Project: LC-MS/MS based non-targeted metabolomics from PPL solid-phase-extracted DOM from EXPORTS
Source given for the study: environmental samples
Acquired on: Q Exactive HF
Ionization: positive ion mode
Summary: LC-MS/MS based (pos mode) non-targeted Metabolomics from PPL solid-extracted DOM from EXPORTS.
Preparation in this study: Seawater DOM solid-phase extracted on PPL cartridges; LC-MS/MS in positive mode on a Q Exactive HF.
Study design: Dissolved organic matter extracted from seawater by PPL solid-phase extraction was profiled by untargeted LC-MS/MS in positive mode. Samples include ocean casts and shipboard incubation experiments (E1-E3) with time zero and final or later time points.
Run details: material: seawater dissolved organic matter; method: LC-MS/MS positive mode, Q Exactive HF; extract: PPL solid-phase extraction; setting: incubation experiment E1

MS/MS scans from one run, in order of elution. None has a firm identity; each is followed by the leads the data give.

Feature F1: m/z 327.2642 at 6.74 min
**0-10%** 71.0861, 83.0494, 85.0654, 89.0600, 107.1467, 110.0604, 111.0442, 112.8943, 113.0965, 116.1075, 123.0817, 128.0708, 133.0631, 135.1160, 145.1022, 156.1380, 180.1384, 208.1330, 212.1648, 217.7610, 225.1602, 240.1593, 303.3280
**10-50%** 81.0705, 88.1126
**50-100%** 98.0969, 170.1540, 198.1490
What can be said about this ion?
C18H35N2O3+; most likely C18H34N2O3 as [M+H]+. No structure assigned.
Annotated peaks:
  240.1593 C13H22NO3+ (C5H13N lost)
  212.1648 C12H22NO2+
  198.1490 C11H20NO2+
  180.1384 C11H18NO+
  170.1540 C10H20NO+
  145.1022 C11H13+
  128.0708 C6H10NO2+
  110.0604 C6H8NO+
  98.0969 C6H12N+
  88.1126 C5H14N+
  85.0654 C5H9O+
  81.0705 C6H9+
  71.0861 C5H11+

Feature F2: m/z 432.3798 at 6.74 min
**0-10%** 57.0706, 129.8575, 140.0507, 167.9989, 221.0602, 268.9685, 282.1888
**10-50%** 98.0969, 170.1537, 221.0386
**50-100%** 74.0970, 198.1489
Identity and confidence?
Tentative formulas, best first: C23H50N3O4+, score 0.73. Top candidate: [M+H]+ of C23H49N3O4. If C23H50N3O4+: assigned ions: 198.1489 C11H20NO2+, 170.1537 C10H20NO+, 98.0969 C6H12N+, 74.0970 C4H12N+, 57.0706 C4H9+.

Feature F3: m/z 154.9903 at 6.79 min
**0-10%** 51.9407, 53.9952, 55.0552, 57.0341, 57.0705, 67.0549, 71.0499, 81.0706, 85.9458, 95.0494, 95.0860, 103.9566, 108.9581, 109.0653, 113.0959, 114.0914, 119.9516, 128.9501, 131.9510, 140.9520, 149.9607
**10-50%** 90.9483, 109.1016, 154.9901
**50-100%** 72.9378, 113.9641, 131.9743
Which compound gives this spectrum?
Likely inorganic or metal-containing ion.

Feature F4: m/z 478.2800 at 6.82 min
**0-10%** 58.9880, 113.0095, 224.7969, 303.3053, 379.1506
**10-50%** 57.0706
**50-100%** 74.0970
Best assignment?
Ion formula probably C26H40NO7+. A better scan would help confirm this.
Annotated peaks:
  74.0970 C4H12N+
  57.0706 C4H9+

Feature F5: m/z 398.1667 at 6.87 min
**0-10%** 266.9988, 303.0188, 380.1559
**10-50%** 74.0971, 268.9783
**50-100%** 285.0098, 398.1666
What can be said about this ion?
Likely siloxane background ion.

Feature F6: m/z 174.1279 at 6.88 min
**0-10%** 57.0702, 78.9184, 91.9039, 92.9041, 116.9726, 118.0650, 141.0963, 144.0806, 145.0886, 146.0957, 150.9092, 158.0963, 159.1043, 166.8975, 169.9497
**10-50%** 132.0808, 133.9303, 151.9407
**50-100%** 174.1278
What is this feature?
The ion is C12H16N+.

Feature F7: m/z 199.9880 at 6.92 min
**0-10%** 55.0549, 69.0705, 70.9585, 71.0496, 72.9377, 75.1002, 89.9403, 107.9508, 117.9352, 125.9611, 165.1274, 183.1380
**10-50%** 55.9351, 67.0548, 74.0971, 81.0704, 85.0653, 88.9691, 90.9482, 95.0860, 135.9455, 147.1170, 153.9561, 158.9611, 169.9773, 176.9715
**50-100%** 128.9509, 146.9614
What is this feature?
Probably not a sample metabolite as such: iron adduct ion, FeC5H8N2O3+.

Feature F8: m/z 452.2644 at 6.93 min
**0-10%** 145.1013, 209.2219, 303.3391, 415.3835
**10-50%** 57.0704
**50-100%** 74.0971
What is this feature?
Ion formula probably C24H38NO7+. A better scan would help confirm this.
Annotated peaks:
  74.0971 C4H12N+
  57.0704 C4H9+
